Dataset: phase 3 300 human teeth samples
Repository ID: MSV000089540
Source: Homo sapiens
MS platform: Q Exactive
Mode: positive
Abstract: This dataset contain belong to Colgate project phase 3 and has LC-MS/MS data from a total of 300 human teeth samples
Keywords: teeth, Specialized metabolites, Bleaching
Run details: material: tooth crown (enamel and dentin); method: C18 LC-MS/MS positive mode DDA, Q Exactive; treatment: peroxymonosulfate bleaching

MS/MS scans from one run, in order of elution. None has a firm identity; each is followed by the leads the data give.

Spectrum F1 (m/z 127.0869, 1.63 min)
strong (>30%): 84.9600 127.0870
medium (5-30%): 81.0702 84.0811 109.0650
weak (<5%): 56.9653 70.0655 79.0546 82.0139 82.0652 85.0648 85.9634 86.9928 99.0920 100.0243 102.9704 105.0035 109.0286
Ion formula probably C6H11N2O+.

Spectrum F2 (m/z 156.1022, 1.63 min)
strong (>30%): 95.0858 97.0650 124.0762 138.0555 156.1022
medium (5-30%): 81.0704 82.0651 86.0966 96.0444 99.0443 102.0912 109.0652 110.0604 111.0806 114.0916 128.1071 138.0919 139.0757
C8H14NO2+; most likely C8H13NO2 as [M+H]+. No structure assigned.
Assigned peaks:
81.0704 C6H9+ loss of C2H5NO2
82.0651 C5H8N+ loss of C3H6O2
86.0966 C5H12N+ loss of C3H2O2
95.0858 C7H11+ loss of CH3NO2
96.0444 C5H6NO+ loss of C3H8O
97.0650 C6H9O+ loss of C2H5NO
99.0443 C5H7O2+ loss of C3H7N
102.0912 C5H12NO+ loss of C3H2O
109.0652 C7H9O+ loss of CH5NO
110.0604 C6H8NO+ loss of C2H6O
111.0806 C7H11O+ loss of CH3NO
114.0916 C6H12NO+ loss of C2H2O
124.0762 C7H10NO+ loss of CH4O
128.1071 C7H14NO+ loss of CO
138.0919 C8H12NO+ loss of H2O
139.0757 C8H11O2+ loss of NH3
156.1022 C8H14NO2+ (precursor)

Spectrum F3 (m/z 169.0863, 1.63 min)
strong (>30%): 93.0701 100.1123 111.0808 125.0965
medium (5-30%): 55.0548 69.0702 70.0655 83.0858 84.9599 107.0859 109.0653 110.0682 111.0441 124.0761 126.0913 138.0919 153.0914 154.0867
C9H13O3+; most likely C9H12O3 as [M+H]+. No structure assigned.
Assigned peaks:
55.0548 C4H7+
69.0702 C5H9+
83.0858 C6H11+ loss of C3H2O3
93.0701 C7H9+ loss of C2H4O3
107.0859 C8H11+ loss of CH2O3
109.0653 C7H9O+ loss of C2H4O2
111.0441 C6H7O2+ loss of C3H6O
111.0808 C7H11O+ loss of C2H2O2
125.0965 C8H13O+ loss of CO2

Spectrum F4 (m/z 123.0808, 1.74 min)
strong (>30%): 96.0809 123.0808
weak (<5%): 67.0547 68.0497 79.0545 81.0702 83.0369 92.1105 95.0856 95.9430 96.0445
C8H11O+; most likely C8H10O as [M+H]+. No structure assigned.

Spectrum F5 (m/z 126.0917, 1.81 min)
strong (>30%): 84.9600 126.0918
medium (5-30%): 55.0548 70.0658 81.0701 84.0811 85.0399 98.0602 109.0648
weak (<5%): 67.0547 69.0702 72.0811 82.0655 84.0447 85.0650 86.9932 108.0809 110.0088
Ion formula probably C7H12NO+.
Assigned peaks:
55.0548 C4H7+ loss of C3H5NO
67.0547 C5H7+ loss of C2H5NO
69.0702 C5H9+ loss of C2H3NO
70.0658 C4H8N+ loss of C3H4O
72.0811 C4H10N+ loss of C3H2O
81.0701 C6H9+ loss of CH3NO
82.0655 C5H8N+ loss of C2H4O
84.0447 C4H6NO+ loss of C3H6
84.0811 C5H10N+ loss of C2H2O
85.0650 C5H9O+ loss of C2H3N
98.0602 C5H8NO+ loss of C2H4
108.0809 C7H10N+ loss of H2O
109.0648 C7H9O+ loss of NH3
126.0918 C7H12NO+ (precursor)

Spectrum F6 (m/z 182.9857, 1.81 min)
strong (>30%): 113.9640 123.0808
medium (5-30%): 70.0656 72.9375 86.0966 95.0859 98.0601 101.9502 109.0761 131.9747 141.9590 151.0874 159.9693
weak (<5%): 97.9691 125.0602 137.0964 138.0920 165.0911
Reads as iron adduct ion (FeC5H7N2O2+).

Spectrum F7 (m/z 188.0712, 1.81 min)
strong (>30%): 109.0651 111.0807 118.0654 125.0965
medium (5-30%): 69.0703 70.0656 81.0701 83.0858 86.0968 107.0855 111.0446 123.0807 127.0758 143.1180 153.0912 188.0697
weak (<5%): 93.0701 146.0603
Ion formula C11H10NO2+; adduct and structure open.

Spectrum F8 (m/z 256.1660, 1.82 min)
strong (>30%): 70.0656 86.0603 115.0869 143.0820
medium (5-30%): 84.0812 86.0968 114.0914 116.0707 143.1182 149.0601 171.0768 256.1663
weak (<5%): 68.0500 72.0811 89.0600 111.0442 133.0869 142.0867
Ion formula probably C12H22N3O3+.
Assigned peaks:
70.0656 C4H8N+
84.0812 C5H10N+
86.0603 C4H8NO+
86.0968 C5H12N+
114.0914 C6H12NO+
115.0869 C5H11N2O+
116.0707 C5H10NO2+
143.0820 C6H11N2O2+
143.1182 C7H15N2O+
149.0601 C9H9O2+
171.0768 C7H11N2O3+ loss of C5H11N
256.1663 C12H22N3O3+ (precursor)

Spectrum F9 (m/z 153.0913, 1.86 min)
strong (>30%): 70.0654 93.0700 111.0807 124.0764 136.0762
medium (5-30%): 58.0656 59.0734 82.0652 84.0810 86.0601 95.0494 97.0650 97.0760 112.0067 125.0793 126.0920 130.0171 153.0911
Precursor loses C2H2O to 111.0807, C2H4O2 to 93.0700. By mass alone: 124.0764 C7H10NO+, 111.0807 C7H11O+, 97.0760 C5H9N2+, 97.0650 C6H9O+, 95.0494 C6H7O+, 93.0700 C7H9+, 86.0601 C4H8NO+, 84.0810 C5H10N+, 82.0652 C5H8N+, 58.0656 C3H8N+. Possible markers: 84.0810 (lysine or pipecolate immonium).

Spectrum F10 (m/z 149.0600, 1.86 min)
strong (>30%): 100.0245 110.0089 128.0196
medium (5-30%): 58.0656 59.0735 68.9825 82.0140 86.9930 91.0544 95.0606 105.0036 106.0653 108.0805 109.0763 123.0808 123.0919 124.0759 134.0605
Ion formula C9H9O2+; adduct and structure open. A better scan would help confirm this. Much of the strong signal is not assigned to this ion.

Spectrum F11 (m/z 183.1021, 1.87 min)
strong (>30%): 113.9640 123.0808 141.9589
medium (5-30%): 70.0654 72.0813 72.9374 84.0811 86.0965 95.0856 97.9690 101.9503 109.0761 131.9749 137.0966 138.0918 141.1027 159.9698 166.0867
By mass alone: 141.1027 C7H13N2O+, 138.0918 C8H12NO+, 137.0966 C9H13O+, 109.0761 C6H9N2+, 95.0856 C7H11+, 72.0813 C4H10N+.

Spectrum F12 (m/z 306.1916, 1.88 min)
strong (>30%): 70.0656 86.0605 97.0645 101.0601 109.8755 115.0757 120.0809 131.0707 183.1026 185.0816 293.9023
Ion formula probably C14H28NO6+.
Assigned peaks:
70.0656 C4H8N+
86.0605 C4H8NO+
97.0645 C6H9O+
101.0601 C5H9O2+
115.0757 C6H11O2+
120.0809 C8H10N+
131.0707 C6H11O3+

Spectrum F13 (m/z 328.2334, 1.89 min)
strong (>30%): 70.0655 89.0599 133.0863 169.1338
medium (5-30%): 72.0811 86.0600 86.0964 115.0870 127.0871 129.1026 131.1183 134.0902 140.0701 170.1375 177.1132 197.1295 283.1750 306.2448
Ion formula probably C14H34NO7+. The call may need more than this one scan.
Assigned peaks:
89.0599 C4H9O2+
133.0863 C6H13O3+
177.1132 C8H17O4+
283.1750 C12H27O7+ loss of C2H7N

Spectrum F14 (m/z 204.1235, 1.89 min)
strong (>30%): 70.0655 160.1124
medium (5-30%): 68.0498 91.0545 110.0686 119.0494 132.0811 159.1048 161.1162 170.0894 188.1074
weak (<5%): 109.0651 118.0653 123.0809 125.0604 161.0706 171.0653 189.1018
Ion formula C9H18NO4+; adduct and structure open. A better scan would help confirm this.
Assigned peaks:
91.0545 C7H7+
109.0651 C7H9O+ loss of C2H9NO3
119.0494 C8H7O+ loss of CH11NO3

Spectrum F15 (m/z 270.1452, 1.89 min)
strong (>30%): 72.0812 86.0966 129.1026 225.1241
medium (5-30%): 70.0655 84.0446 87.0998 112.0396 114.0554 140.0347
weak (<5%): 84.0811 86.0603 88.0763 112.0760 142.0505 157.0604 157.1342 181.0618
Ion formula probably C12H20N3O4+.
Assigned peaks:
70.0655 C4H8N+
72.0812 C4H10N+
84.0446 C4H6NO+
86.0966 C5H12N+
112.0396 C5H6NO2+
114.0554 C5H8NO2+
129.1026 C6H13N2O+
140.0347 C6H6NO3+
142.0505 C6H8NO3+
181.0618 C8H9N2O3+ loss of C4H11NO
225.1241 C11H17N2O3+ loss of CH3NO

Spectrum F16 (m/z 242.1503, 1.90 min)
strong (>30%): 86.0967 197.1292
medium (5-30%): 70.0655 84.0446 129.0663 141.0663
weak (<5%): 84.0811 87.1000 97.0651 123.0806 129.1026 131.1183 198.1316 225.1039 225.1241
[M+H]+ of C11H19N3O3; a weak lead is CC(C)CC1NC(=O)C(CCC(N)=O)NC1=O or something close to it. Class: Carboxylic acids and derivatives.
Ranked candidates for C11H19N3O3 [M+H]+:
CC(C)CC1NC(=O)C(CCC(N)=O)NC1=O: 0.50
CC(C)CC(NC(=O)C1CCC(=O)N1)C(N)=O: 0.14
not listed: 0.36
Assigned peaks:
70.0655 C4H8N+
84.0446 C4H6NO+
86.0967 C5H12N+
97.0651 C6H9O+
129.0663 C5H9N2O2+
129.1026 C6H13N2O+
131.1183 C6H15N2O+
141.0663 C6H9N2O2+
197.1292 C10H17N2O2+ loss of CH3NO

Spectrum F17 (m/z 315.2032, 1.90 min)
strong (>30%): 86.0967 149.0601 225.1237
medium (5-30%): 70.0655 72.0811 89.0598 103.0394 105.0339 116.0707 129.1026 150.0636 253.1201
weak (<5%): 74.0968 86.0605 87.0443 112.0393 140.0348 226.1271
Ion formula probably C14H27N4O4+. Another ion of the same compound would help confirm this.
Assigned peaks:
70.0655 C4H8N+
72.0811 C4H10N+
86.0967 C5H12N+
87.0443 C4H7O2+
103.0394 C4H7O3+
105.0339 C7H5O+
112.0393 C5H6NO2+
116.0707 C5H10NO2+
129.1026 C6H13N2O+
140.0348 C6H6NO3+
149.0601 C9H9O2+
225.1237 C11H17N2O3+ loss of C3H10N2O

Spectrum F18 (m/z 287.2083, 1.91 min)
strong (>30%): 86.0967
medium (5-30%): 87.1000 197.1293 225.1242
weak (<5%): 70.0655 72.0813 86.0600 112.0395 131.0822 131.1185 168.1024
Tentative formulas, best first: C13H27N4O3+, score 0.75. Top candidate: [M+H]+ of C13H26N4O3. If C13H27N4O3+: main product ions: 197.1293 C10H17N2O2+, 131.1185 C6H15N2O+, 86.0967 C5H12N+.

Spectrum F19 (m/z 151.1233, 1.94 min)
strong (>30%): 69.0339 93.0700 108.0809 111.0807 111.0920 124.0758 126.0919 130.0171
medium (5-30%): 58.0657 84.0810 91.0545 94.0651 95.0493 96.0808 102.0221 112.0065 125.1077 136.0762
Ion formula probably C9H15N2+. A better scan would help confirm this. Much of the strong signal is not assigned to this ion.

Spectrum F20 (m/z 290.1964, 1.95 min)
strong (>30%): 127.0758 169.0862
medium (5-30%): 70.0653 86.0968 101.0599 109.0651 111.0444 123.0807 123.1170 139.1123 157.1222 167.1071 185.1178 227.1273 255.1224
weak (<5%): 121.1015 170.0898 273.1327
Ion formula probably C14H28NO5+. Much of the strong signal is not assigned to this ion.

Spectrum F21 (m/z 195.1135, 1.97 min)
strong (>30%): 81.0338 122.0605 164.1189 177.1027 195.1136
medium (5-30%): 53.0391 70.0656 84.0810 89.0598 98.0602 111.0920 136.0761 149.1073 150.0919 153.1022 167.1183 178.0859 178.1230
C10H15N2O2+; most likely C10H14N2O2 as [M+H]+. No structure assigned.
Assigned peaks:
53.0391 C4H5+
70.0656 C4H8N+
81.0338 C5H5O+
84.0810 C5H10N+
98.0602 C5H8NO+ loss of C5H7NO
111.0920 C6H11N2+ loss of C4H4O2
122.0605 C7H8NO+ loss of C3H7NO
136.0761 C8H10NO+ loss of C2H5NO
149.1073 C9H13N2+ loss of CH2O2
150.0919 C9H12NO+ loss of CH3NO
153.1022 C8H13N2O+ loss of C2H2O
167.1183 C9H15N2O+ loss of CO
177.1027 C10H13N2O+ loss of H2O
178.0859 C10H12NO2+ loss of NH3
195.1136 C10H15N2O2+ (precursor)

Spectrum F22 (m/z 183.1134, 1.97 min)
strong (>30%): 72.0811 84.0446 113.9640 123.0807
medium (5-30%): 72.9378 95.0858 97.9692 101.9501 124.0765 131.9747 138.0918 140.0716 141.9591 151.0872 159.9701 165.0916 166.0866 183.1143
Ion formula C9H15N2O2+; adduct and structure open. A better scan would help confirm this.
Assigned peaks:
72.0811 C4H10N+
84.0446 C4H6NO+ loss of C5H9NO
95.0858 C7H11+ loss of C2H4N2O2
124.0765 C7H10NO+ loss of C2H5NO
138.0918 C8H12NO+ loss of CH3NO
140.0716 C7H10NO2+ loss of C2H5N
151.0872 C8H11N2O+ loss of CH4O
166.0866 C9H12NO2+ loss of NH3
183.1143 C9H15N2O2+ (precursor)

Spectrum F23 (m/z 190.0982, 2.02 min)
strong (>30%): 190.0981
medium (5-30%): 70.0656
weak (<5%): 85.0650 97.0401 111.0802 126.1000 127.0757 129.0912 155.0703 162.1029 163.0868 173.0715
Ion formula probably C10H12N3O+.
Assigned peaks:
70.0656 C4H8N+
85.0650 C5H9O+
97.0401 C4H5N2O+ loss of C6H7N
162.1029 C9H12N3+ loss of CO
163.0868 C9H11N2O+ loss of HCN
173.0715 C10H9N2O+ loss of NH3
190.0981 C10H12N3O+ (precursor)

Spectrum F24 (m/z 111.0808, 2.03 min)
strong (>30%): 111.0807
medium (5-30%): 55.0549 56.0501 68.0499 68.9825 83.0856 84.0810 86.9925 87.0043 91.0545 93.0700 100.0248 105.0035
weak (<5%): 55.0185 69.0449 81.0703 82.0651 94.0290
Precursor loses H2O to 93.0700, CO to 83.0856, CH2O to 81.0703, C4H8 to 55.0185. By mass alone: 93.0700 C7H9+, 83.0856 C6H11+, 82.0651 C5H8N+, 81.0703 C6H9+, 69.0449 C3H5N2+, 68.0499 C4H6N+, 56.0501 C3H6N+, 55.0185 C3H3O+.

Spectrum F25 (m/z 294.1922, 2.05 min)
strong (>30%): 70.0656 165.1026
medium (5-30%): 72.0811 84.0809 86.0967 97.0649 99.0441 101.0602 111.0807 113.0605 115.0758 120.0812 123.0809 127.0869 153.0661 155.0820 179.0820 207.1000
By mass alone: 165.1026 C9H13N2O+, 155.0820 C7H11N2O2+, 153.0661 C7H9N2O2+, 127.0869 C6H11N2O+, 115.0758 C6H11O2+, 101.0602 C5H9O2+, 86.0967 C5H12N+, 84.0809 C5H10N+, 72.0811 C4H10N+, 70.0656 C4H8N+. Possible markers: 70.0656 (proline immonium).
